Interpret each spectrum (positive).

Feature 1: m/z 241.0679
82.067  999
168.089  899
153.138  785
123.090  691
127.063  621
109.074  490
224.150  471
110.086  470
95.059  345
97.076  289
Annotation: No formula scored well. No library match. It comes off at 11.4 min.

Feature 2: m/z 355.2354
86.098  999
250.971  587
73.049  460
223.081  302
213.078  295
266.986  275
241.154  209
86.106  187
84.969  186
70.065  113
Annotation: Low-mass fragments fit 86.098 C5H12N+, 70.065 C4H8N+. Commonly read as 86.098 (leucine or isoleucine immonium), though other structures fit. No formula scored well. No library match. It comes off at 11.4 min.

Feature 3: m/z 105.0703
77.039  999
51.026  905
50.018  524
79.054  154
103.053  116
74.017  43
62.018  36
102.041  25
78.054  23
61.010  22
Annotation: Tentative composition C8H9+. This spectrum alone may not be enough to confirm it. Much of the strong signal is not assigned to this ion. It comes off at 11.5 min.

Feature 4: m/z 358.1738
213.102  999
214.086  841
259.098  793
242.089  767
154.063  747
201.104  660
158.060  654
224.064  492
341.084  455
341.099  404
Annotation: Tentative composition C17H25N3NaO4+. This ion alone may not settle the call. It comes off at 11.5 min.
Assigned peaks: 154.063: C9H9NNa+; 158.060: C10H8NO+; 201.104: C12H13N2O+; 213.102: C13H13N2O+; 214.086: C13H12NO2+; 224.064: C7H11N3NaO4+; 242.089: C11H13N3NaO2+; 259.098: C15H15O4+ (loss of C2H10N3Na)

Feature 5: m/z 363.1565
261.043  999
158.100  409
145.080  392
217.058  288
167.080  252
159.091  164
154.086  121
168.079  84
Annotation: Low-mass fragments fit 159.091 C10H11N2+. Commonly read as 159.091 (tryptophan immonium), though other structures fit. Ranked ion formulas (unconfirmed): C15H27N2O6S+ (100% of fragment height). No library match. It comes off at 11.5 min.

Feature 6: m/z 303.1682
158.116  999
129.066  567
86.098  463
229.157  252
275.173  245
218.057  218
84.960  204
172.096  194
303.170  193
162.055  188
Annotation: Precursor loses CO to 275.173. Low-mass fragments fit 129.066 C5H9N2O2+. No formula scored well. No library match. It comes off at 11.5 min.

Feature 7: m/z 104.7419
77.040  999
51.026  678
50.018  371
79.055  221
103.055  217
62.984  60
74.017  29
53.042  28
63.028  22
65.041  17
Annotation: No formula scored well. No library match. It comes off at 11.6 min.

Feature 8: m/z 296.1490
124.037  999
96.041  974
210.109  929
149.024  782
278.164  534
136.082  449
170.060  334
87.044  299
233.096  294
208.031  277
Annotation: Low-mass fragments fit 87.044 C4H7O2+. No formula scored well. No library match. It comes off at 11.6 min.

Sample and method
Source given for the study: vinegar
Acquired on: Agilent 5977B,  TripleTOF5600
Material: commercial vinegar
Project: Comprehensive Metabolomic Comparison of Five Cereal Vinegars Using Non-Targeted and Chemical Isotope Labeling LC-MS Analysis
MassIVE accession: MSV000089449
